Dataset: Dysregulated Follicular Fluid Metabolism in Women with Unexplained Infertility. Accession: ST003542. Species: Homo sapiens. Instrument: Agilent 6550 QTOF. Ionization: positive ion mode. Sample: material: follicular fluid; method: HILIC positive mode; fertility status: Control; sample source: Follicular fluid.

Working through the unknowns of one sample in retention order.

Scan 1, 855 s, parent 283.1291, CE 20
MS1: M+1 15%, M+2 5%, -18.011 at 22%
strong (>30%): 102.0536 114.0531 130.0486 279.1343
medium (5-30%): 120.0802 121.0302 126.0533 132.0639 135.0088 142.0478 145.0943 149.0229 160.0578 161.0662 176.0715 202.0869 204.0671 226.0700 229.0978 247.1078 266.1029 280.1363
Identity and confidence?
Ion C10H23N2O5S+, likely [M+H]+ of C10H22N2O5S; structure open. A better scan would help confirm this. (p = 0.71).
Peak assignments: 102.0536 C4H8NO2+; 114.0531 C5H8NO2+; 120.0802 C8H10N+; 121.0302 C4H9O2S+; 126.0533 C6H8NO2+; 130.0486 C5H8NO3+; 132.0639 C5H10NO3+; 142.0478 C6H8NO3+; 149.0229 C8H5O3+; 176.0715 C7H14NO2S+; 202.0869 C9H16NO2S+ (loss of CH7NO3); 204.0671 C8H14NO3S+ (loss of C2H9NO2); 229.0978 C10H17N2O2S+ (loss of 3 H2O); 247.1078 C10H19N2O3S+ (loss of 2 H2O); 266.1029 C10H20NO5S+ (loss of NH3)

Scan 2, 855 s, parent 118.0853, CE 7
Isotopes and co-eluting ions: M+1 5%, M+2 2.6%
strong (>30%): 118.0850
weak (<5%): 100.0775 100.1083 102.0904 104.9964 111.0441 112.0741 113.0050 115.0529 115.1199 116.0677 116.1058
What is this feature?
Best ion formula, uncertain: C5H12NO2+.

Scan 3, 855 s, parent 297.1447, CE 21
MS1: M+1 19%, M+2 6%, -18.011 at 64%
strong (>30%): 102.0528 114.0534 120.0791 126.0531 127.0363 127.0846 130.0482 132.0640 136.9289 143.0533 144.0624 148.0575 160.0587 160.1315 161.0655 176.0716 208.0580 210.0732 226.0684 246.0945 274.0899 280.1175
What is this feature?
Ranked ion formulas (unconfirmed): C11H25N2O5S+, score 0.21. Neutral losses: NH3 to 280.1175. Small ions: 132.0640 C5H10NO3+, 130.0482 C5H8NO3+, 120.0791 C8H10N+, 114.0534 C5H8NO2+.

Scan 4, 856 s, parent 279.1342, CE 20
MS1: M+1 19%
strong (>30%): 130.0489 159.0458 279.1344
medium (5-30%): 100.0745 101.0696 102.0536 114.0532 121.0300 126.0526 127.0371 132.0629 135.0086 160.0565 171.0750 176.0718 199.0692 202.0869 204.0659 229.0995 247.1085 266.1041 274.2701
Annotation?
Neutral losses: CH4O to 247.1085. Small ions: 171.0750 C7H11N2O3+, 130.0489 C5H8NO3+, 114.0532 C5H8NO2+, 102.0536 C4H8NO2+, 101.0696 C4H9N2O+.

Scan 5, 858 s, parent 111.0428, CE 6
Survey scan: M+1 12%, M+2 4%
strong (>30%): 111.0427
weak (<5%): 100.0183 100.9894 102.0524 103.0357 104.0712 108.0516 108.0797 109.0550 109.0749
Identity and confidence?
Not annotated.

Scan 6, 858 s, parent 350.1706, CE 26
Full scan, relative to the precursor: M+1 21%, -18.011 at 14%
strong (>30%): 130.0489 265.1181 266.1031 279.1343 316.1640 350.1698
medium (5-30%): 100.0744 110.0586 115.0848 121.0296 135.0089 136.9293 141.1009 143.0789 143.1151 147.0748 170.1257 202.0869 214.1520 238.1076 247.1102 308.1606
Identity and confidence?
Neutral losses: C2H2O to 308.1606. Small ions: 147.0748 C5H11N2O3+, 130.0489 C5H8NO3+, 115.0848 C5H11N2O+.

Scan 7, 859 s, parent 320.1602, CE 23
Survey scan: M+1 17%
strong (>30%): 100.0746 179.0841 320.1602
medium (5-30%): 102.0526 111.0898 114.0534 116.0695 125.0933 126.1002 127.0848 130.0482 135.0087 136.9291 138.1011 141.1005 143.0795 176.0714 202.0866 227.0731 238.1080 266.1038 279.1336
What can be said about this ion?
Small ions: 143.0795 C6H11N2O2+, 138.1011 C7H12N3+, 130.0482 C5H8NO3+, 116.0695 C5H10NO2+, 114.0534 C5H8NO2+.

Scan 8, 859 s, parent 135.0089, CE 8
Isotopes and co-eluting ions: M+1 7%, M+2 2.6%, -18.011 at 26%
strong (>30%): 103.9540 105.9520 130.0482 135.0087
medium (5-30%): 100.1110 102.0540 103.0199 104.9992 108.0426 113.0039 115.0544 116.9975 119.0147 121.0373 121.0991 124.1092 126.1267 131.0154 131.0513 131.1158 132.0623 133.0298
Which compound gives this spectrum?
Neutral losses: CH2O to 104.9992.

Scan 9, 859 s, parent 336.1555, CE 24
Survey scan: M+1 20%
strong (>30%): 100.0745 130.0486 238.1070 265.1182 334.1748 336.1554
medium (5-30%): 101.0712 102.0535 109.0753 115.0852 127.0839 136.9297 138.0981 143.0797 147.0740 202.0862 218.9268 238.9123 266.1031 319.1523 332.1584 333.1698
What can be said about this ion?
Small ions: 143.0797 C6H11N2O2+, 130.0486 C5H8NO3+, 115.0852 C5H11N2O+, 109.0753 C6H9N2+, 102.0535 C4H8NO2+.

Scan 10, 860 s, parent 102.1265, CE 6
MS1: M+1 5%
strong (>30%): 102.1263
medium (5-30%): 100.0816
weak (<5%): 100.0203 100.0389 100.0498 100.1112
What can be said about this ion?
Small ions: 100.1112 C6H14N+.

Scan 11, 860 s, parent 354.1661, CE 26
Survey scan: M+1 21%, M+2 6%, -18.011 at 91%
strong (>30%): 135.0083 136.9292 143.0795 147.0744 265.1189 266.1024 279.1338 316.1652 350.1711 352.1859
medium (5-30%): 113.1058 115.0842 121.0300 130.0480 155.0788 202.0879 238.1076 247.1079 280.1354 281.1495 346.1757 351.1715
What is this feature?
Neutral losses: C2H5NO2 to 279.1338. Small ions: 147.0744 C5H11N2O3+, 143.0795 C6H11N2O2+, 130.0480 C5H8NO3+, 113.1058 C6H13N2+.

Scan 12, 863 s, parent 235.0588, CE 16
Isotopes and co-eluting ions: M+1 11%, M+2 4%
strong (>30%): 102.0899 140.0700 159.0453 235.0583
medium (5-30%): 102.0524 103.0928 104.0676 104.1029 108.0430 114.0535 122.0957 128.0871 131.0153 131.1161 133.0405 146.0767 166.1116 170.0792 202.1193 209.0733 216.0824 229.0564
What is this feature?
Small ions: 114.0535 C5H8NO2+.

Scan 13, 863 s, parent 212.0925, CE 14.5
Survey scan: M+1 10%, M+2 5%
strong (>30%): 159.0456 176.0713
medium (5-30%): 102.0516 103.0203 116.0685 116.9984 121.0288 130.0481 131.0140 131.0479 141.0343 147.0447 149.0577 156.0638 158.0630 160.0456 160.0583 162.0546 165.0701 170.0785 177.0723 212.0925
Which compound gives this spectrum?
Neutral losses: 2 H2O to 176.0713, C3H9NO2 to 121.0288.

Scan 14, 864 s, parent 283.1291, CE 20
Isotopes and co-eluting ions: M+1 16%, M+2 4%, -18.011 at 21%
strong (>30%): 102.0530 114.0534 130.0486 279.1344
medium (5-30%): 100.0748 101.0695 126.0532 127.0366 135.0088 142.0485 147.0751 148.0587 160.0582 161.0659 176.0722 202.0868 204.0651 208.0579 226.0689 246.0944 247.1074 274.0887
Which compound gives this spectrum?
Best ion formula, uncertain: C10H23N2O5S+. A better scan would help confirm this.

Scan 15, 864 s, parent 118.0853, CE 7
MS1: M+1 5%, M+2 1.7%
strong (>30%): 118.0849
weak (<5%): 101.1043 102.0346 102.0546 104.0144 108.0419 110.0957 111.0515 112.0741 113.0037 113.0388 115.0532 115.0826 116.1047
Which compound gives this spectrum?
Best ion formula, uncertain: C5H12NO2+.

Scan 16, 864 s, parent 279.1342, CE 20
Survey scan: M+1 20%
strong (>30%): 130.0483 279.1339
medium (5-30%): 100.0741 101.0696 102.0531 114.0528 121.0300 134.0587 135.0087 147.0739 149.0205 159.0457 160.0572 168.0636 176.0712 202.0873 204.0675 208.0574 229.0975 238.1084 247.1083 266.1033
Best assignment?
Neutral losses: CH4O to 247.1083. Small ions: 130.0483 C5H8NO3+, 101.0696 C4H9N2O+.

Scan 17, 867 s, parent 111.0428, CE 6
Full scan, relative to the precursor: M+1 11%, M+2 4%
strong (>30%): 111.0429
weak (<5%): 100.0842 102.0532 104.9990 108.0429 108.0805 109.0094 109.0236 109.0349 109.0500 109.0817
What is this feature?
Best ion formula, uncertain: C6H7O2+. May be an in-source fragment.

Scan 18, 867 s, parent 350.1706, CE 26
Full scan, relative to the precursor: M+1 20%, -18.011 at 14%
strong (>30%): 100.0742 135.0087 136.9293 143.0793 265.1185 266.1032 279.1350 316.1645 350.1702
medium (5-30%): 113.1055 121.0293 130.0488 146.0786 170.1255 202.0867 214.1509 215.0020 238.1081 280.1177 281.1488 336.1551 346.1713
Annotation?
Small ions: 130.0488 C5H8NO3+, 113.1055 C6H13N2+.

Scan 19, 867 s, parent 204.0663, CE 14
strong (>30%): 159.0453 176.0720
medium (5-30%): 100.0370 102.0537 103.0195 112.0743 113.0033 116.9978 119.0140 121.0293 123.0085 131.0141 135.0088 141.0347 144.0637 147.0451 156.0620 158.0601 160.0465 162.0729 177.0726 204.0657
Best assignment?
Ranked ion formulas (unconfirmed): C8H14NO3S+, score 0.20. Neutral losses: CO to 176.0720, CH3NO to 159.0453, CH2O2 to 158.0601. Small ions: 144.0637 C6H10NO3+, 102.0537 C4H8NO2+.

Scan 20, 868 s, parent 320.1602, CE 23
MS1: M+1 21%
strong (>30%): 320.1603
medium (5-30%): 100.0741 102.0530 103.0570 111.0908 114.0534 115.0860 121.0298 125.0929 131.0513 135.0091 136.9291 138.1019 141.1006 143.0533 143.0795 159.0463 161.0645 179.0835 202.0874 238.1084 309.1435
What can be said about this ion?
Small ions: 143.0795 C6H11N2O2+, 115.0860 C5H11N2O+, 114.0534 C5H8NO2+, 111.0908 C6H11N2+.

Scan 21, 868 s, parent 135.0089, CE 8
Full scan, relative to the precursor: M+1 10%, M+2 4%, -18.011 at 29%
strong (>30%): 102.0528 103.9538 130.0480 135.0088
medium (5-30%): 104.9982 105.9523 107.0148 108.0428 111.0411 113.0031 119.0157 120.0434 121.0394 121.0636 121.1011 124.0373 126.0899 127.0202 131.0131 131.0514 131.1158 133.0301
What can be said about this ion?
Neutral losses: CH2O to 104.9982.

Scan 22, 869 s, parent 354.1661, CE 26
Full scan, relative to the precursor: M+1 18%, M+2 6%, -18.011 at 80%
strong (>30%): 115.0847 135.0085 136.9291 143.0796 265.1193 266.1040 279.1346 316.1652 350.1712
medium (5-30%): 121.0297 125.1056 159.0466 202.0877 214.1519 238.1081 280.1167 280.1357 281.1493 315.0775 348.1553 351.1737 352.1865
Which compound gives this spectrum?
Neutral losses: C2H5NO2 to 279.1346. Small ions: 143.0796 C6H11N2O2+, 125.1056 C7H13N2+, 115.0847 C5H11N2O+.
